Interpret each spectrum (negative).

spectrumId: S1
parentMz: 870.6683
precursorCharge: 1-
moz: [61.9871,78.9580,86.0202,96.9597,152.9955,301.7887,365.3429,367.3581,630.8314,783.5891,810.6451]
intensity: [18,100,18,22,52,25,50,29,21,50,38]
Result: Neutral losses: C2H4O2 to 810.6451. Best ion formula, uncertain: C49H92NO11-. This scan alone may not settle the call. Much of the strong signal is not assigned to this ion. RT = 7.0 min Collision energy 40.

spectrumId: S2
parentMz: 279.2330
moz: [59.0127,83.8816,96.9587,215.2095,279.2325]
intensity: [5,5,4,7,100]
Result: Best ion formula, uncertain: C18H31O2-. This scan alone may not settle the call. RT = 6.9 min Collision energy 40.

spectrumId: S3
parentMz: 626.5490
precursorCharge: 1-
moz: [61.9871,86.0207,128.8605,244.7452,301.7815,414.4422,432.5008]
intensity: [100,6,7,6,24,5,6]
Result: Reads as inorganic or metal-containing ion. Confidence 0.65. RT = 7.0 min Collision energy 40.

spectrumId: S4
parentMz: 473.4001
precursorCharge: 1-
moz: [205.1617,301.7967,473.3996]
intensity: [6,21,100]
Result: Best ion formula, uncertain: C31H53O3-. This scan alone may not settle the call. RT = 7.0 min Collision energy 40.

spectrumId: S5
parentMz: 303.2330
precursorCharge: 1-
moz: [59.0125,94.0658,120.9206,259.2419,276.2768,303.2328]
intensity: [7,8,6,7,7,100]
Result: Neutral losses: CO2 to 259.2419. Ion formula C20H31O2-; adduct and structure open. This scan alone may not settle the call. RT = 7.0 min Collision energy 40.

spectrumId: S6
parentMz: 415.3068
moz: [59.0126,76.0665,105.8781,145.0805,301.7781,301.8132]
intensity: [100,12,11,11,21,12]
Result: Best ion formula, uncertain: C23H43O6-. This scan alone may not settle the call. RT = 7.0 min Collision energy 40.

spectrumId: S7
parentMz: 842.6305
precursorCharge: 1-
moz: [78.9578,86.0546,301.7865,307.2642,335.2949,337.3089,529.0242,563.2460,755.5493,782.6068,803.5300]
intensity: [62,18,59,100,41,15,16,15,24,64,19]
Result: Neutral losses: C2H4O2 to 782.6068. Best ion formula, uncertain: C47H89NO9P-. This scan alone may not settle the call. RT = 7.0 min Collision energy 40.

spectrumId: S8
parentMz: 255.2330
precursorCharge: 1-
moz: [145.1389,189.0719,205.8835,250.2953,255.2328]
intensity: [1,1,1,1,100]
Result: Best ion formula, uncertain: C16H31O2-. This scan alone may not settle the call. RT = 7.0 min Collision energy 40.

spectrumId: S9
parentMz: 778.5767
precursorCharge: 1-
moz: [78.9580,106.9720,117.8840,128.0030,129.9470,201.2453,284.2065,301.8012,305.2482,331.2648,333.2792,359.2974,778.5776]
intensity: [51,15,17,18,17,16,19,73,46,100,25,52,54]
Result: Best ion formula, uncertain: C45H81NO7P-. This ion alone may not settle the call. RT = 7.0 min Collision energy 40.

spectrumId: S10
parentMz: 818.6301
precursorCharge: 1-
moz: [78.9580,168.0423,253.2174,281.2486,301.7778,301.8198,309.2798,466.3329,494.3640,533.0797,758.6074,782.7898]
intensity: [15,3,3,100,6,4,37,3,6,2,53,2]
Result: Neutral losses: C2H4O2 to 758.6074. Peaks explained: 758.6074 C43H85NO7P-, 309.2798 C20H37O2-, 281.2486 C18H33O2-, 78.9580 O3P-. A weak lead: PC O-36:1, C44H88NO7P, [M+HCOO]-. Confidence 0.60. RT = 7.0 min Collision energy 40.

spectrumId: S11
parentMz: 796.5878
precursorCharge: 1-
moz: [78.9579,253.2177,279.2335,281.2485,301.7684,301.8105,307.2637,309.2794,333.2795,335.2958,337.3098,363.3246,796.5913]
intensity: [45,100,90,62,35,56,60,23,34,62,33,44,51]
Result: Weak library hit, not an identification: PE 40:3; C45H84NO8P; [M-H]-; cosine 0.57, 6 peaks. RT = 6.9 min Collision energy 40.

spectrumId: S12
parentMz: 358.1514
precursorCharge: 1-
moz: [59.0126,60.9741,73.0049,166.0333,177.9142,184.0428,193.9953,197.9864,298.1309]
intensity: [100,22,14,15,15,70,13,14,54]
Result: Best ion formula, uncertain: C16H24NO8-. RT = 7.0 min Collision energy 40.

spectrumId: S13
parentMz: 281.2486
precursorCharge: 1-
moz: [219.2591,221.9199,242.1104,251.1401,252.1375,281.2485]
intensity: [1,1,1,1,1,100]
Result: Best ion formula, uncertain: C18H33O2-. This scan alone may not settle the call. RT = 7.0 min Collision energy 40.

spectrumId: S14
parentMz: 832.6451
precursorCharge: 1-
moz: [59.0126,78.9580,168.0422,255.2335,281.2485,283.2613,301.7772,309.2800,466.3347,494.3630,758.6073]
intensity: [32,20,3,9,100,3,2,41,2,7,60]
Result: Fragments: 758.6073 C43H85NO7P-, 309.2800 C20H37O2-, 281.2485 C18H33O2-, 255.2335 C16H31O2-. A weak lead: PC O-36:1, C44H88NO7P, [M+CH3COO]-. Confidence 0.54. RT = 6.9 min Collision energy 40.

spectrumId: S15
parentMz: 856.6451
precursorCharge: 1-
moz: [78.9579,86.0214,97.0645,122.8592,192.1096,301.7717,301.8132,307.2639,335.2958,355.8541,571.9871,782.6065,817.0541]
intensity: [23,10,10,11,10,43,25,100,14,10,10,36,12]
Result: Best ion formula, uncertain: C48H91NO9P-. Confidence 0.64. RT = 6.9 min Collision energy 40.

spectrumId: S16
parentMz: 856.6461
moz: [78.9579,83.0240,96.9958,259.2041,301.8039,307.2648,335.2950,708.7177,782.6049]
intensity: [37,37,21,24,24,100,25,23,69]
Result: Ion formula C48H91NO9P-; adduct and structure open. This scan alone may not settle the call. Confidence 0.95. RT = 7.0 min Collision energy 40.

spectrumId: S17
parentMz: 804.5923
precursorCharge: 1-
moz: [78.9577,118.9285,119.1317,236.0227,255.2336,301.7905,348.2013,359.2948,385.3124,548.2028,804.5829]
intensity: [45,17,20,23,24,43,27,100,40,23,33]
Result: Best ion formula, uncertain: C47H83NO7P-. This scan alone may not settle the call. RT = 7.0 min Collision energy 40.

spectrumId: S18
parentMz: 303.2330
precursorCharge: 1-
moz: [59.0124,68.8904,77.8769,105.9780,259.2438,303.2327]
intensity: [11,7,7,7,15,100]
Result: Best ion formula, uncertain: C20H31O2-. May be an in-source fragment. RT = 7.0 min Collision energy 40.

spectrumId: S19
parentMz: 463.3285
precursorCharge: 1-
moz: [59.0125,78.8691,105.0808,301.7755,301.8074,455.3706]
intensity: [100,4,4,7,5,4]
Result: Best ion formula, uncertain: C24H47O8-. This scan alone may not settle the call. RT = 7.0 min Collision energy 40.

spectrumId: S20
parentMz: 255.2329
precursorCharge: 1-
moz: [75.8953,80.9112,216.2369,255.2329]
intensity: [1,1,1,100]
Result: Best ion formula, uncertain: C16H31O2-. This scan alone may not settle the call. RT = 6.9 min Collision energy 40.

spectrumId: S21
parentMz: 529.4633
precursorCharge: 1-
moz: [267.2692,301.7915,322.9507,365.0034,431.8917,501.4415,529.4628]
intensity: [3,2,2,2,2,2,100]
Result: Best ion formula, uncertain: C35H61O3-. This scan alone may not settle the call. RT = 7.0 min Collision energy 40.

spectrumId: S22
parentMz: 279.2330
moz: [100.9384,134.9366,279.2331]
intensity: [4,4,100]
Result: Best ion formula, uncertain: C18H31O2-. This scan alone may not settle the call. RT = 7.0 min Collision energy 40.

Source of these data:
Sample origin: Homo sapiens; Rickettsia parkeri
MS platform: Thermo Q Exactive HF hybrid Orbitrap
Material: A549 cells
Strain: A549
Treatment: Rickettsia parkeri infection
Time: 4 days
Data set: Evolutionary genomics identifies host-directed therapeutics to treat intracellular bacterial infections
